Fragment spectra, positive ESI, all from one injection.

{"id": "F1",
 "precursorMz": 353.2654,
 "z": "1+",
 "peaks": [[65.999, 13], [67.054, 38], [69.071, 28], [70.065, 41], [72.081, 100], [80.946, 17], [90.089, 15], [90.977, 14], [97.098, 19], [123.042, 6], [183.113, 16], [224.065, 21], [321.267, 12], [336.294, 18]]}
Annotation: Small ions: 72.081 C4H10N+, 70.065 C4H8N+, 67.054 C5H7+.

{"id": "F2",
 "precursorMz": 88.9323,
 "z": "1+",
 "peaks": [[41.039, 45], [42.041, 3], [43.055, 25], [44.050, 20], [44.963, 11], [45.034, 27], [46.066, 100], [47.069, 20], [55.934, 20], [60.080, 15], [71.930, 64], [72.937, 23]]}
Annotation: Likely iron adduct ion: FeHO2+.

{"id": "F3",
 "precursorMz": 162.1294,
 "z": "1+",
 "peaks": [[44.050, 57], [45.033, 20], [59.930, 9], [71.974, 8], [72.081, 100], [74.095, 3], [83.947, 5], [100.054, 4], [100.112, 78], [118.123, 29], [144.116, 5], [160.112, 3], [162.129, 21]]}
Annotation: Small ions: 100.112 C6H14N+, 72.081 C4H10N+, 44.050 C2H6N+.

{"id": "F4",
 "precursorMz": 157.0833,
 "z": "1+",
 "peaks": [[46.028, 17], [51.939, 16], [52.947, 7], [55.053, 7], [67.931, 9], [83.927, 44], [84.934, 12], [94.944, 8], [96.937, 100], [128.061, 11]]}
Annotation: Reads as inorganic or metal-containing ion.

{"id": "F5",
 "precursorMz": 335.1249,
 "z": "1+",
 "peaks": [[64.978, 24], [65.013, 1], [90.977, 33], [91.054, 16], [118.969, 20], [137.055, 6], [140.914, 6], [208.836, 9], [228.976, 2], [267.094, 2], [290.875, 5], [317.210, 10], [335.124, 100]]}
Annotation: Likely formula C19H20O4 ([M+Na]+, ion C19H20NaO4+).

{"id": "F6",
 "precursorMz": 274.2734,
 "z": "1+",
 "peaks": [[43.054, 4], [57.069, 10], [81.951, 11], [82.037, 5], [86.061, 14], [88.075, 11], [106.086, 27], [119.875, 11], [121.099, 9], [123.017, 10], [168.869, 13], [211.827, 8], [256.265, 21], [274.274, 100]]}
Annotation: Tentatively Lauryldiethanolamine, CCCCCCCCCCCCN(CCO)CCO or a related isomer (C16H35NO2, [M+H]+).

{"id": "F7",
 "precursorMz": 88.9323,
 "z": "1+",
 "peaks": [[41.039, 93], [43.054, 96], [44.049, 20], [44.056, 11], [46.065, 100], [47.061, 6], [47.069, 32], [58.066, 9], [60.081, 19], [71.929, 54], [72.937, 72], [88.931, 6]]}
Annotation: Likely iron adduct ion: FeHO2+.

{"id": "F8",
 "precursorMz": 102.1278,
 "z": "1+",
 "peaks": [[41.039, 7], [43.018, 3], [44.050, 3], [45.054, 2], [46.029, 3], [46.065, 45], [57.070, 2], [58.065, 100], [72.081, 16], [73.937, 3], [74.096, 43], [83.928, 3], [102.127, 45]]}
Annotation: [M+H]+ of C6H15N, probably Triethylamine, CCN(CC)CC.
Annotated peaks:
- m/z 41.039 C3H5+
- m/z 46.065 C2H8N+
- m/z 58.065 C3H8N+
- m/z 72.081 C4H10N+
- m/z 74.096 C4H12N+
- m/z 102.127 C6H16N+ precursor
Chance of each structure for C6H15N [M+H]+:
- Triethylamine, CCN(CC)CC: 0.80
- something else: 0.20

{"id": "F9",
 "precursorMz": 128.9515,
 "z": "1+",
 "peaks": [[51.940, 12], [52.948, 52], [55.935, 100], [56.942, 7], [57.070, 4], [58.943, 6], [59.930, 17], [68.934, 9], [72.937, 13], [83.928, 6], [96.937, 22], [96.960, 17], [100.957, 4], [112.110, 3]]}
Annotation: Reads as inorganic or metal-containing ion.

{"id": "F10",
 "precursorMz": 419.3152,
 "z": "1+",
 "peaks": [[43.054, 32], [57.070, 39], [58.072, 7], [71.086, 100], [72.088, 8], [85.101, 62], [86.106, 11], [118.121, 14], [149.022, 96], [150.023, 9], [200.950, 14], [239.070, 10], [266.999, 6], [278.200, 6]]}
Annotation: Small ions: 85.101 C6H13+, 71.086 C5H11+, 57.070 C4H9+, 43.054 C3H7+.

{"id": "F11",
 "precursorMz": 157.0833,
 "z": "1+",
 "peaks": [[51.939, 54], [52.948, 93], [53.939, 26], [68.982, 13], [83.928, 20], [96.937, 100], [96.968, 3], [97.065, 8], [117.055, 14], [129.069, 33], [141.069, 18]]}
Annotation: Reads as inorganic or metal-containing ion.

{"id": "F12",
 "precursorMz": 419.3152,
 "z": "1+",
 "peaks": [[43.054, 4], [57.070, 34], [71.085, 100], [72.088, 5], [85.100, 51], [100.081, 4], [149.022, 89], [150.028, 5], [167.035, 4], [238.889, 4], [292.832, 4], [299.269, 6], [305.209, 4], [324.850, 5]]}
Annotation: Tentative formulas, best first: C26H43O4+ (60% of fragment height). Top candidate: [M+H]+ of C26H42O4. Assuming C26H43O4+: fragments: 149.022 C8H5O3+, 85.100 C6H13+, 71.085 C5H11+, 57.070 C4H9+. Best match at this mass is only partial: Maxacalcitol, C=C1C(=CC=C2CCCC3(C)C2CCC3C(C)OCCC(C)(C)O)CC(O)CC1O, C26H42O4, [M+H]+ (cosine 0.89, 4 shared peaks).

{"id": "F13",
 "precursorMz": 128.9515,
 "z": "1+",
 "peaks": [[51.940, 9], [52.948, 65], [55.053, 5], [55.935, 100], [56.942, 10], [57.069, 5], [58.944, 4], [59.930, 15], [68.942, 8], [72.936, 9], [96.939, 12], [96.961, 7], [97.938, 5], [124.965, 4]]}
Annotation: Reads as inorganic or metal-containing ion.

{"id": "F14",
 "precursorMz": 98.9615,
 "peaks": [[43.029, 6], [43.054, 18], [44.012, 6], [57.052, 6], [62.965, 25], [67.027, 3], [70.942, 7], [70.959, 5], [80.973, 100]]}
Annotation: Reads as inorganic or metal-containing ion.

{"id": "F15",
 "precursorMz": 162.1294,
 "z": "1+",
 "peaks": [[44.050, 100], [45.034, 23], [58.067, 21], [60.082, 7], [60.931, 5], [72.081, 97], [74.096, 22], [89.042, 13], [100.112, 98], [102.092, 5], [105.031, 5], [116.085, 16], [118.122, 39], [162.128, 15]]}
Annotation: Small ions: 100.112 C6H14N+, 74.096 C4H12N+, 72.081 C4H10N+, 44.050 C2H6N+.

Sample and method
Source: Homo sapiens
Instrument: 6545 Q-TOF LC/MS
Study: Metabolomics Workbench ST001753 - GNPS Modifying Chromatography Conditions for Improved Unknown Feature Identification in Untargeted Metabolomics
